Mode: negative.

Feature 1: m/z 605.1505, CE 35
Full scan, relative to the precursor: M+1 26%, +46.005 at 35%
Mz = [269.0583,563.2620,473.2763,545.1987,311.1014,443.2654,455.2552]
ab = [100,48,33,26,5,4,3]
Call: Ion formula C28H29O15-; adduct and structure open. A better scan would help confirm this. Some main peaks are unassigned, so the spectrum may be mixed. Retention time: 50.9 min.

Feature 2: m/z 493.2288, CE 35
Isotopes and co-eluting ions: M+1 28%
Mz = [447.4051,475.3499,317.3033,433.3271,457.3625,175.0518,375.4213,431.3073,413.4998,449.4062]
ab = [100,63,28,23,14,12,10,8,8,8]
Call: Tentative composition C22H37O12-. This ion alone may not settle the call. Some main peaks are unassigned, so the spectrum may be mixed. Retention time: 50.7 min.

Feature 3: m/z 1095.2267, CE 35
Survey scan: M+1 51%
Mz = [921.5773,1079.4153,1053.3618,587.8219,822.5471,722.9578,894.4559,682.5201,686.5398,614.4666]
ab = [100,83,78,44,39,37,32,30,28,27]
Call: Tentative composition C50H47O28-. This ion alone may not settle the call. Some main peaks are unassigned, so the spectrum may be mixed. Retention time: 50.9 min.

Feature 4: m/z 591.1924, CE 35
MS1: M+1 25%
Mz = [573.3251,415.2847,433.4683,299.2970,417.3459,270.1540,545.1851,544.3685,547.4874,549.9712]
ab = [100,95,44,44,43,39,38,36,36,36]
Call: Tentative composition C25H35O16-. Some main peaks are unassigned, so the spectrum may be mixed. Retention time: 50.9 min.

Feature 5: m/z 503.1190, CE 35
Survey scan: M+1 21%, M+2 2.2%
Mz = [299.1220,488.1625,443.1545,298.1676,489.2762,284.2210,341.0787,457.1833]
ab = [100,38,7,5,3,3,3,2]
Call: Tentative composition C24H23O12-. A better scan would help confirm this. Some main peaks are unassigned, so the spectrum may be mixed. Retention time: 51.2 min.

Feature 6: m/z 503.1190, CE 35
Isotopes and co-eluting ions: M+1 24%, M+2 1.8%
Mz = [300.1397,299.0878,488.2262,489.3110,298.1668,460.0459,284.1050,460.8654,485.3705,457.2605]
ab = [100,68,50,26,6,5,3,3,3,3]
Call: Tentative composition C24H23O12-. A better scan would help confirm this. Some main peaks are unassigned, so the spectrum may be mixed. Retention time: 51.0 min.

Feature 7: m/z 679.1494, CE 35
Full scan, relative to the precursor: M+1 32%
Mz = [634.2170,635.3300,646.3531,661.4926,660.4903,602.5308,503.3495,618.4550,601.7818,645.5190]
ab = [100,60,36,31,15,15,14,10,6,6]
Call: Tentative composition C30H31O18-. A better scan would help confirm this. Some main peaks are unassigned, so the spectrum may be mixed. Retention time: 51.1 min.

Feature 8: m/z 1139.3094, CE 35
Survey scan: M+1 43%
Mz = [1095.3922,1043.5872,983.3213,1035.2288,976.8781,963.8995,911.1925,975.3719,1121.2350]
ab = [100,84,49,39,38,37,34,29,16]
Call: Tentative composition C50H59O30-. Some main peaks are unassigned, so the spectrum may be mixed. Retention time: 51.0 min.

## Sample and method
Listed for the study as a whole: Petroselinum crispum, blank sample
Acquired on: LTQ-FT (Thermo Fisher Scientific)
Run details: cultivar: Paramount; organism: Petroselinum crispum; treatment: cultivation shelf grown
Title: LC-MS analysis of parsley
Repository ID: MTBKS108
